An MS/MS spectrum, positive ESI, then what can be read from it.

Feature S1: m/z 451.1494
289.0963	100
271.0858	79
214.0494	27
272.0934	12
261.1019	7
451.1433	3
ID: Ion formula probably C24H23N2O7+. Estimated probability 0.54. Eluted at 7.5 min.
Assigned peaks: m/z 289.0963 C18H13N2O2+; m/z 272.0934 C18H12N2O+•; m/z 271.0858 C18H11N2O+; m/z 261.1019 C17H13N2O+; m/z 214.0494 C12H8NO3+

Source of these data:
Organism or sample type: Solanum caavurana
Instrument: Q Exactive Plus
Preparation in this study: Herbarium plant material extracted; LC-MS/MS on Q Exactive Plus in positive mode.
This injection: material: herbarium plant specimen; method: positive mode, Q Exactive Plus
Project: RFA Herbarium Solanum samples 2018
